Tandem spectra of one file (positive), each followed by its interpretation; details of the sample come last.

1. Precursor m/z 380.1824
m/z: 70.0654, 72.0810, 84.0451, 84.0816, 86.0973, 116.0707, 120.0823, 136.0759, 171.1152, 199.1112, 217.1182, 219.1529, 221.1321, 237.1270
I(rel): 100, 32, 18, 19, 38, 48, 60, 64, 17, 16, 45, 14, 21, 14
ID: [M+H]+ of C18H25N3O6; a weak lead is Tyr-Thr-Pro, CC(O)C(NC(=O)C(N)Cc1ccc(O)cc1)C(=O)N1CCCC1C(=O)O or something close to it. Class: Carboxylic acids and derivatives. (p = 0.52). Elutes at 57 s.
Peak formulas, by exact mass: m/z 70.0654 C4H8N+; m/z 72.0810 C4H10N+; m/z 84.0451 C4H6NO+; m/z 84.0816 C5H10N+; m/z 86.0973 C5H12N+; m/z 116.0707 C5H10NO2+; m/z 136.0759 C8H10NO+; m/z 199.1112 C14H15O+ loss of C4H11N3O5; m/z 217.1182 C9H17N2O4+ loss of C9H9NO2; m/z 221.1321 C17H17+ loss of CH9N3O6; m/z 237.1270 C17H17O+ loss of CH9N3O5
Chance of each structure for C18H25N3O6 [M+H]+: Tyr-Thr-Pro, CC(O)C(NC(=O)C(N)Cc1ccc(O)cc1)C(=O)N1CCCC1C(=O)O (0.11); not listed (0.89)

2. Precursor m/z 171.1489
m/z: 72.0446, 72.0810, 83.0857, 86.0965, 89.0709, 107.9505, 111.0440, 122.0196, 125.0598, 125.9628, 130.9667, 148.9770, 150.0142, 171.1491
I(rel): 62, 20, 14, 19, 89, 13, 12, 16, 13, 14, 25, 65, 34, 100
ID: [M+H]+ of C9H18N2O; a weak lead is 3-Cyclohexyl-1,1-dimethylurea, CN(C)C(=O)NC1CCCCC1 or something close to it. (p = 0.61). Elutes at 58 s.
Peak formulas, by exact mass: m/z 72.0446 C3H6NO+ loss of C6H13N; m/z 72.0810 C4H10N+ loss of C5H9NO; m/z 83.0857 C6H11+ loss of C3H8N2O; m/z 86.0965 C5H12N+ loss of C4H7NO; m/z 89.0709 C3H9N2O+ loss of C6H10; m/z 171.1491 C9H19N2O+ (precursor)
Chance of each structure for C9H18N2O [M+H]+: 3-Cyclohexyl-1,1-dimethylurea, CN(C)C(=O)NC1CCCCC1 (0.41); not listed (0.59)

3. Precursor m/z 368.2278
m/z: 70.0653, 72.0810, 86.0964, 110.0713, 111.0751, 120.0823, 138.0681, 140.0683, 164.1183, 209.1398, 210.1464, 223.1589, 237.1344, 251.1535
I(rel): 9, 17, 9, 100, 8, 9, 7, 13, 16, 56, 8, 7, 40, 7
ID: [M+H]+ of C17H29N5O4; a weak lead is CC(C)CC(N)C(=O)NC(Cc1cnc[nH]1)C(=O)NC(C(=O)O)C(C)C or something close to it. (p = 0.51). Elutes at 57 s.
Peak formulas, by exact mass: m/z 70.0653 C4H8N+; m/z 72.0810 C4H10N+; m/z 86.0964 C5H12N+; m/z 110.0713 C5H8N3+; m/z 140.0683 C5H8N4O+•; m/z 164.1183 C9H14N3+; m/z 209.1398 C10H17N4O+ loss of C7H13NO3; m/z 210.1464 C7H20N3O4+ loss of C10H10N2; m/z 237.1344 C11H17N4O2+ loss of C6H13NO2

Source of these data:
Species: Mus musculus
Instrument: Q-Exactive
Preparation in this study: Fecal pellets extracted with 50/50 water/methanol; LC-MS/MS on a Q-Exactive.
Run details: setting: On counter; time: collection 3; genotype: LDLR knockout; latitude and longitude as deposited: 32.84 N, 117.26 W; material: feces; cage: 11; medium: high-fat diet; extract: 50/50 water/methanol; dose: 4 weeks; treatment: room air control
Project: Mouse Fecal Metabolites
Keywords: Mouse, Fecal, Feces
